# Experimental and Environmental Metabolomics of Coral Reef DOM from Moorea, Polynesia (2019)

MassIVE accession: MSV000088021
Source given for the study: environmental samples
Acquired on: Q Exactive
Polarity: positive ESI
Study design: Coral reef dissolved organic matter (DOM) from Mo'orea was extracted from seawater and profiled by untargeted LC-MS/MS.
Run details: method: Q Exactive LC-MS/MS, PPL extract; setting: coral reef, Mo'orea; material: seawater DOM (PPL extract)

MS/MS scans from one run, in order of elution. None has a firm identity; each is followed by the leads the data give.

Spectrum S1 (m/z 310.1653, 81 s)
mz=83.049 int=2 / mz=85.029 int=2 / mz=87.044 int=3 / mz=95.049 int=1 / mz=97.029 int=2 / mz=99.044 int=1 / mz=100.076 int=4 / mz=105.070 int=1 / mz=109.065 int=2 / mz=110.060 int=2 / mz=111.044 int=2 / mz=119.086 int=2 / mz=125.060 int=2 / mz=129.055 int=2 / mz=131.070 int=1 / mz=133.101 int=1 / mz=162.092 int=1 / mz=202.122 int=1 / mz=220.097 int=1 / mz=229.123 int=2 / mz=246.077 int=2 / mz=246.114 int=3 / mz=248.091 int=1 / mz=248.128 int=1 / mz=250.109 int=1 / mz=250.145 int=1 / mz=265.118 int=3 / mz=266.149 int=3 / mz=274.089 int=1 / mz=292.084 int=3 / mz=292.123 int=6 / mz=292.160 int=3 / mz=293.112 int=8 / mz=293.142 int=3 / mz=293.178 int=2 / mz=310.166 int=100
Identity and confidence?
Ion formula C16H24NO5+; adduct and structure open. Another ion of the same compound would help confirm this. Estimated probability 0.91.

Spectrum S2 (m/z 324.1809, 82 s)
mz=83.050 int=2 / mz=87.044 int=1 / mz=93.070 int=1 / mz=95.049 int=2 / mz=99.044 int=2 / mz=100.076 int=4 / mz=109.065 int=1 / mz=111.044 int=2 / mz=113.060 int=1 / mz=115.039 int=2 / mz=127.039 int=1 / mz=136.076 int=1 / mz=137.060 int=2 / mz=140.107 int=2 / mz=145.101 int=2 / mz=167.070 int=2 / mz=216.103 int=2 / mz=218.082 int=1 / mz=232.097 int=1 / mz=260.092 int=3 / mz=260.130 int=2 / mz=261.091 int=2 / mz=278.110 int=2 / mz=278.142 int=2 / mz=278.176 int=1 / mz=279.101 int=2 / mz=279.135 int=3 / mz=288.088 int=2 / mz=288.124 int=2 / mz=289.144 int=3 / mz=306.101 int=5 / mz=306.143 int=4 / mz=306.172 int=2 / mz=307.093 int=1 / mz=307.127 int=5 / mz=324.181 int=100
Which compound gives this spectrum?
Tentative composition C17H26NO5+.

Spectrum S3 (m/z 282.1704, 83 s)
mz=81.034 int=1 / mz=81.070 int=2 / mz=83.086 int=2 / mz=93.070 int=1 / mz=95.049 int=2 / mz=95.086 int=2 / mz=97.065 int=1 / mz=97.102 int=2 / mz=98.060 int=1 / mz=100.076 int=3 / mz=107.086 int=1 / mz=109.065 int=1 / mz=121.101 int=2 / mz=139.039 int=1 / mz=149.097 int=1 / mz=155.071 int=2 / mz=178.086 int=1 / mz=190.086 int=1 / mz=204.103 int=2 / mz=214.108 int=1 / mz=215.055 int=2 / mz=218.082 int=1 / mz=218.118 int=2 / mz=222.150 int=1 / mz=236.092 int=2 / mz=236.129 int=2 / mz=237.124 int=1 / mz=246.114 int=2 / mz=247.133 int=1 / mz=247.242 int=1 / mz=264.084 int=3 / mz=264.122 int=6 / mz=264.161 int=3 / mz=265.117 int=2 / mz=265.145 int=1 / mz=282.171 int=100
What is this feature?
Tentative composition C15H24NO4+. Estimated probability 0.86.

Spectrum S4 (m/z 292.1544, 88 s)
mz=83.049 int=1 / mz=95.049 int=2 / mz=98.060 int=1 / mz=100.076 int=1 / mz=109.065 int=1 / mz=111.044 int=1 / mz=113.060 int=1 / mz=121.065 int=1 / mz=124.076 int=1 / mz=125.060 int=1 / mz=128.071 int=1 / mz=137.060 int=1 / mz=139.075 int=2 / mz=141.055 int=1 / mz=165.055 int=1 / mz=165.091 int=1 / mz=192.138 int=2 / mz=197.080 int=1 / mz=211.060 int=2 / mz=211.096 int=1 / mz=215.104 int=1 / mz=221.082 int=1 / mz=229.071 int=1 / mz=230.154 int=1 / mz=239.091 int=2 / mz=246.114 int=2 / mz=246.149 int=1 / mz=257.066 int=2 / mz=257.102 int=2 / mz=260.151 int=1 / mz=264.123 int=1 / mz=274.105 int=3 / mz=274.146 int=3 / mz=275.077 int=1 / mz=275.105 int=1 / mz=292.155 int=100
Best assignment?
Ion C16H22NO4+, likely [M+H]+ of C16H21NO4; structure open. Estimated probability 0.77.

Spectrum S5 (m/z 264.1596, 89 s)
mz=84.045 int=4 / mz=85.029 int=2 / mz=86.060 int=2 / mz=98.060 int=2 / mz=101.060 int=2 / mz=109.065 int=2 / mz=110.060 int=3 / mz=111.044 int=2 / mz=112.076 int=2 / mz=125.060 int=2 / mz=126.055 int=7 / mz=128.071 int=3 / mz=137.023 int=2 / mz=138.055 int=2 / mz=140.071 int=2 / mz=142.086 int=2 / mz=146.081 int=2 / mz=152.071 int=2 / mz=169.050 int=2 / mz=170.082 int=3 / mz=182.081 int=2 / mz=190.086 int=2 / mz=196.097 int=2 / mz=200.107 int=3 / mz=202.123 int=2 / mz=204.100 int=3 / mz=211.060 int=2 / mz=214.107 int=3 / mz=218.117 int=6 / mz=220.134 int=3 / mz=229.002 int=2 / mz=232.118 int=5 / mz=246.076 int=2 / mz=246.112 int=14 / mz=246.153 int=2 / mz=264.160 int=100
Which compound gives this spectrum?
Ion formula C15H22NO3+; adduct and structure open. Estimated probability 0.91.

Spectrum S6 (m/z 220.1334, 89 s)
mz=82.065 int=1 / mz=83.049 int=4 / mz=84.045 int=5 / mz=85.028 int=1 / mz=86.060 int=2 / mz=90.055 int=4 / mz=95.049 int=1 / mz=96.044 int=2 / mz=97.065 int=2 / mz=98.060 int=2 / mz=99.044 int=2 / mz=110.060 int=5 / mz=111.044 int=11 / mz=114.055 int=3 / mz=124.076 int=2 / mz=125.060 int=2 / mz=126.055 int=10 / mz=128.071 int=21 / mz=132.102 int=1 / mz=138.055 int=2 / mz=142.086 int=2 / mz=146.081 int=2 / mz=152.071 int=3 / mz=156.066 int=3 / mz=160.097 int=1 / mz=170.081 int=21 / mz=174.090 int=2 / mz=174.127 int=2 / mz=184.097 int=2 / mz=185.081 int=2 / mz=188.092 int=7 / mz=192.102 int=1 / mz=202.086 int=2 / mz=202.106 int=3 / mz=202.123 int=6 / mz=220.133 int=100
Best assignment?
Ion C13H18NO2+, likely [M+H]+ of C13H17NO2; structure open. Estimated probability 0.80.

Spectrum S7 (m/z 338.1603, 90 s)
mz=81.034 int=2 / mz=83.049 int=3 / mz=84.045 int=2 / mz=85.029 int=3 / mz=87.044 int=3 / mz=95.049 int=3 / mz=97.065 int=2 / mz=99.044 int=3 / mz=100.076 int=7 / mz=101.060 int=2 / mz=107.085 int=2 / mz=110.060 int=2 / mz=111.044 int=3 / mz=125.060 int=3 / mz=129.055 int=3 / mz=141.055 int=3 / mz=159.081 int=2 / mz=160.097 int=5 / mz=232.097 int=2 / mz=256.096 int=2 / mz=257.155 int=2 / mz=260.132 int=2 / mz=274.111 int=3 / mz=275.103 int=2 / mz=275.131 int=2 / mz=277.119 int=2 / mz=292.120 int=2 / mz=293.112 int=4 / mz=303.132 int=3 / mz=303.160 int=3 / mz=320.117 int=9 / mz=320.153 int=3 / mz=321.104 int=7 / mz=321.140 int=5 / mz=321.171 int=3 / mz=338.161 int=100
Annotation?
Tentative composition C17H24NO6+. Estimated probability 0.54.

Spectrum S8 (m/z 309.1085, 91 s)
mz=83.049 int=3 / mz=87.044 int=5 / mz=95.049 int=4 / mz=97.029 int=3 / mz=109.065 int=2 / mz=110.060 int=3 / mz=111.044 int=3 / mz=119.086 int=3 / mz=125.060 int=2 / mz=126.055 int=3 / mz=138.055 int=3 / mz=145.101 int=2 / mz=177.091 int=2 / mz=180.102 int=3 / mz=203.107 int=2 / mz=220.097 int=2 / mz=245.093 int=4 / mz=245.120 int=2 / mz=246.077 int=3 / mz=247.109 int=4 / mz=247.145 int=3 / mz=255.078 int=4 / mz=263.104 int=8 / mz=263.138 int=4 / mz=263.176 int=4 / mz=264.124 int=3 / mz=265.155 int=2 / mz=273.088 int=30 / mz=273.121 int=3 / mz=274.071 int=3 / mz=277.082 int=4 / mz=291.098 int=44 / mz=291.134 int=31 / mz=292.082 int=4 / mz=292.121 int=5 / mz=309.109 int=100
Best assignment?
Ion C14H17N2O6+, likely [M+H]+ of C14H16N2O6; structure open. Estimated probability 0.84.

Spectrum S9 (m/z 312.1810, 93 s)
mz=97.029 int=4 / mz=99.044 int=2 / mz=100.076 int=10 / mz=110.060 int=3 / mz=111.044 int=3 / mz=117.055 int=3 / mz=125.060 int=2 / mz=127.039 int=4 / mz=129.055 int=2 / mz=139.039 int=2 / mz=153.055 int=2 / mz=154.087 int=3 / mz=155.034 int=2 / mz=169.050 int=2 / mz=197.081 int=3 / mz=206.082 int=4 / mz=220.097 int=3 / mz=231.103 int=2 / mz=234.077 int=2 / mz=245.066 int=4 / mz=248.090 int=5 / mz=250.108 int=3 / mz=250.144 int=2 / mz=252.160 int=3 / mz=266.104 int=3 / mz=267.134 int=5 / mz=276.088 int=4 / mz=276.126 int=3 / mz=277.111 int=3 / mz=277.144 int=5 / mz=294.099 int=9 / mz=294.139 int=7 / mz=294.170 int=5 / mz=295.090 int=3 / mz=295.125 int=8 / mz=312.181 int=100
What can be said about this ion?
Tentative composition C16H26NO5+. Another ion of the same compound would help confirm this. Estimated probability 0.78.

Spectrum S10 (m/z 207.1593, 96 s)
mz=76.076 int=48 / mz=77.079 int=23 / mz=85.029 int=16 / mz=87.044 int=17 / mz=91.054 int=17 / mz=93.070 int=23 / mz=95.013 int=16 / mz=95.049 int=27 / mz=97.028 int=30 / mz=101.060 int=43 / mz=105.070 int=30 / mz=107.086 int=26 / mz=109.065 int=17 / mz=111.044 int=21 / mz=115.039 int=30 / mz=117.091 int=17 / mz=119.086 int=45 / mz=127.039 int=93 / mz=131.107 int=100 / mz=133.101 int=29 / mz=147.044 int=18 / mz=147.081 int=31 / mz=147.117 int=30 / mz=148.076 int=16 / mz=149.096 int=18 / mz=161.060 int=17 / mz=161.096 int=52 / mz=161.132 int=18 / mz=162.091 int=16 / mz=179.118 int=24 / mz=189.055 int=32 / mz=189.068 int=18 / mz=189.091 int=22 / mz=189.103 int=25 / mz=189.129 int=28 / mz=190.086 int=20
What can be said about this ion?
Ion formula C10H23O4+; adduct and structure open. This scan alone may not settle the call.

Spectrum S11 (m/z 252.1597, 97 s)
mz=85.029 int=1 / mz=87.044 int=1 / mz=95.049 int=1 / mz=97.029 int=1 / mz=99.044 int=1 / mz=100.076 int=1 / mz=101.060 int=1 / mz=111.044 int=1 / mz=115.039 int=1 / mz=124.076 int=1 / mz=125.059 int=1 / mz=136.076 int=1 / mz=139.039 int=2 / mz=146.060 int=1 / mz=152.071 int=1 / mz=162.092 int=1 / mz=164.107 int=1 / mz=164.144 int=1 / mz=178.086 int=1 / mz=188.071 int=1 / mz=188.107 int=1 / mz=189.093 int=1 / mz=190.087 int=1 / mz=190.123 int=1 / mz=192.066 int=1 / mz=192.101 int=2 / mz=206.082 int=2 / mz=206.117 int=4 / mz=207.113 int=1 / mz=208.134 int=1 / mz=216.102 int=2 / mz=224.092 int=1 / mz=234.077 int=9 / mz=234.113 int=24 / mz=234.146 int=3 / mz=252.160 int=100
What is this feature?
Tentative composition C14H22NO3+.

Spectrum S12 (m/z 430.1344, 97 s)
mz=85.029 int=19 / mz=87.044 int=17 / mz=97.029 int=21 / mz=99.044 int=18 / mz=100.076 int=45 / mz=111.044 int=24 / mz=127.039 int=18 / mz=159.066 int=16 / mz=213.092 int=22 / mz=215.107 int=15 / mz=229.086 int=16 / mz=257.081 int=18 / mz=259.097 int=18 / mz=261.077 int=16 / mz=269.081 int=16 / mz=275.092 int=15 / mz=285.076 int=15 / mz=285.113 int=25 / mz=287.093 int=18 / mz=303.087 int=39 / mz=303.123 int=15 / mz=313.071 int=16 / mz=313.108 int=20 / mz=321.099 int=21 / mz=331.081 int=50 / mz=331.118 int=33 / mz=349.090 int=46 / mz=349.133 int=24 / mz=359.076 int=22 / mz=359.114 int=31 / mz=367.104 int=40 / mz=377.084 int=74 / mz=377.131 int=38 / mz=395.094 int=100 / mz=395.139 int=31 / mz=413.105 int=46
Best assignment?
Ion formula C18H24NO11+; adduct and structure open. Estimated probability 0.99.

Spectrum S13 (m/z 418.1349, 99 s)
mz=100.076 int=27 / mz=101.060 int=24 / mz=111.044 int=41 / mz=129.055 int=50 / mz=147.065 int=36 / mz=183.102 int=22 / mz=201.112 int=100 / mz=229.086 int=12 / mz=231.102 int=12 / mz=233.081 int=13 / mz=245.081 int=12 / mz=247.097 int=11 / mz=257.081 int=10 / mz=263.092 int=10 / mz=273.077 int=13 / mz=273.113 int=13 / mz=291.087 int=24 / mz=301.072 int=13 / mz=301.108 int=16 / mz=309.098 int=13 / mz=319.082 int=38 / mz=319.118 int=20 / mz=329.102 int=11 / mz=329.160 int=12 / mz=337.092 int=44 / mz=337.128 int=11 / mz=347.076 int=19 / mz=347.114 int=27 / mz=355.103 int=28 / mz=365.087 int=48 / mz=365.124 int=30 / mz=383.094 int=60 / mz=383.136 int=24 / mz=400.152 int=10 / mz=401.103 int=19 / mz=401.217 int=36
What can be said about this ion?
Tentative composition C17H24NO11+. Estimated probability 0.90.

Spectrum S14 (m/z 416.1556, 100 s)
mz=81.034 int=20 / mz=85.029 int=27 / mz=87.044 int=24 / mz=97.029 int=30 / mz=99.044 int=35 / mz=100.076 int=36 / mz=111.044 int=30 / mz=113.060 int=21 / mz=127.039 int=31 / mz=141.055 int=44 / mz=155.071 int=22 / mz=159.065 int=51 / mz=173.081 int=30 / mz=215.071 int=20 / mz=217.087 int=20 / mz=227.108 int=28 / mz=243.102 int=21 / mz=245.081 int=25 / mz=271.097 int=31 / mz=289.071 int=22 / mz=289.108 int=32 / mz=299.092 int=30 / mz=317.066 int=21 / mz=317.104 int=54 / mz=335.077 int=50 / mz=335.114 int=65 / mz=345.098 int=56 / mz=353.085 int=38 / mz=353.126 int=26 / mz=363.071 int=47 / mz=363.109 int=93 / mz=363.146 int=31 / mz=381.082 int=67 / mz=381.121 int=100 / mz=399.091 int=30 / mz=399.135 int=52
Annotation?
Ion formula C18H26NO10+; adduct and structure open. Estimated probability 0.99.

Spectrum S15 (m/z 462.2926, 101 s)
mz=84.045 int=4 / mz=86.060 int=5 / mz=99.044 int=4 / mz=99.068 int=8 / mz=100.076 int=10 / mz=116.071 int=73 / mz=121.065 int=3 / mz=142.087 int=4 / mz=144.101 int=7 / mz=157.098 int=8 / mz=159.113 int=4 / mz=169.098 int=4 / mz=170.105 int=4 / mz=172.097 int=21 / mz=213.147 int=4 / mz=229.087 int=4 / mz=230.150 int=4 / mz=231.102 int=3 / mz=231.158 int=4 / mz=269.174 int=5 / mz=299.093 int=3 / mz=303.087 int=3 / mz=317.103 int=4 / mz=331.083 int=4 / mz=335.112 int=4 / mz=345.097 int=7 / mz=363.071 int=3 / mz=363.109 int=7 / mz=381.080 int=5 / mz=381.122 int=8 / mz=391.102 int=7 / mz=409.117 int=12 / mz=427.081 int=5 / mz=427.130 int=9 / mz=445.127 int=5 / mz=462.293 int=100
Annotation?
Small ions: 172.097 C8H14NO3+, 159.113 C7H15N2O2+, 116.071 C5H10NO2+, 100.076 C5H10NO+, 86.060 C4H8NO+.

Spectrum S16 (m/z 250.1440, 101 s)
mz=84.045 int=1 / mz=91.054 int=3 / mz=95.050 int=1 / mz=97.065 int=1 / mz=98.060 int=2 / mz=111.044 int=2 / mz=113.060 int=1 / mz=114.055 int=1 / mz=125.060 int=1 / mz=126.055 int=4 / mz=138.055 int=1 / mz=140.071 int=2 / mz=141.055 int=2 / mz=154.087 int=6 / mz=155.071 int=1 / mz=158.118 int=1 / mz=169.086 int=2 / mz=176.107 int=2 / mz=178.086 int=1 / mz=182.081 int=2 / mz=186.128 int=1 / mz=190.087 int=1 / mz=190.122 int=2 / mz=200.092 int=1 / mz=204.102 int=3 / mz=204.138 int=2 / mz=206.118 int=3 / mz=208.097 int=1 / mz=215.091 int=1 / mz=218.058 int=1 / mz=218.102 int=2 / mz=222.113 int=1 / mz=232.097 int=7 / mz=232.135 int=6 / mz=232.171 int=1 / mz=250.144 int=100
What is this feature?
Ion formula C14H20NO3+; adduct and structure open. Estimated probability 1.00.
